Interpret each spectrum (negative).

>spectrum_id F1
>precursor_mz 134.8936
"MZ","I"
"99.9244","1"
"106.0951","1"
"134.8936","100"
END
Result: Likely inorganic or metal-containing ion. A better scan would help confirm this. Retention 14.5 min. Collision energy 30.

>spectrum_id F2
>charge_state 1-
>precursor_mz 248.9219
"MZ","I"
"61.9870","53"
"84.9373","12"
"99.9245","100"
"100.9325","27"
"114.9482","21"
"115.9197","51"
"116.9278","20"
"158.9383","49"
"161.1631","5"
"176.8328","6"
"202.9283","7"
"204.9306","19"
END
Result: Likely inorganic or metal-containing ion. Retention 14.5 min. Collision energy 30.

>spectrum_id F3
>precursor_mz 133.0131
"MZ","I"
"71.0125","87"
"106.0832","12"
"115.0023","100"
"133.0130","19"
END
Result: Best ion formula, uncertain: C4H5O5-. Retention 14.5 min. Collision energy 30.
Fragment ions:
- m/z 71.0125 C3H3O2-
- m/z 115.0023 C4H3O4-
- m/z 133.0130 C4H5O5- (precursor)

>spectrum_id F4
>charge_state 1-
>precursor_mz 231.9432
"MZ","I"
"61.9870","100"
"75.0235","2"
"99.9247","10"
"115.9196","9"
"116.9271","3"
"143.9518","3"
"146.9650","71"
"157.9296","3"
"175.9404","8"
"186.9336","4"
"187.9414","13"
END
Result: Likely inorganic or metal-containing ion. Retention 14.5 min. Collision energy 30.

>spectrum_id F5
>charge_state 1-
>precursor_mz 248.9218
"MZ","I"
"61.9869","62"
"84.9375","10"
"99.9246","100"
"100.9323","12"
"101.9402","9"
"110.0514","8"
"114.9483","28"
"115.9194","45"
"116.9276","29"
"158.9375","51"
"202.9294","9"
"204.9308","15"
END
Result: Likely inorganic or metal-containing ion. Retention 14.5 min. Collision energy 30.

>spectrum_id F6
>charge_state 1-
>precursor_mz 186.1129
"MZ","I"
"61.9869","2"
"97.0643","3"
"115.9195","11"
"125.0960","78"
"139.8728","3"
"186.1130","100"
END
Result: [M-H]- of C9H17NO3; best candidate, uncertain: 9-amino-9-oxononanoic acid, NC(=O)CCCCCCCC(=O)O. Class: Fatty Acyls. Retention 14.5 min. Collision energy 30.
Fragment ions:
- m/z 125.0960 C8H13O-
- m/z 186.1130 C9H16NO3- (precursor)
Possible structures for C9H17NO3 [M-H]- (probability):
- 9-amino-9-oxononanoic acid, NC(=O)CCCCCCCC(=O)O 0.50
- 8-amino-2-methyl-8-oxooctanoic acid, CC(CCCCCC(N)=O)C(=O)O 0.04
- something else 0.46

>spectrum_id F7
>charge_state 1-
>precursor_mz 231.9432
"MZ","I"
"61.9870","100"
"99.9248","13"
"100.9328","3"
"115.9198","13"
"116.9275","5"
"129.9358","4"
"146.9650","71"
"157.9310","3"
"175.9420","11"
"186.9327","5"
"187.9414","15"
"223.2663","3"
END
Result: Likely inorganic or metal-containing ion. Retention 14.6 min. Collision energy 30.

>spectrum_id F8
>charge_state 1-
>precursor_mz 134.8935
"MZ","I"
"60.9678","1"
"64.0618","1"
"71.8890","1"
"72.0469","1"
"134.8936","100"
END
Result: Likely inorganic or metal-containing ion. A better scan would help confirm this. Retention 14.6 min. Collision energy 30.

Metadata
Sample origin: Arabidopsis thaliana
Mass spectrometer: Thermo Q Exactive HF hybrid Orbitrap
This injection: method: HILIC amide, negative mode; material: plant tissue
Study: Arabidopsis Nit1 knockout metabolomics
Repository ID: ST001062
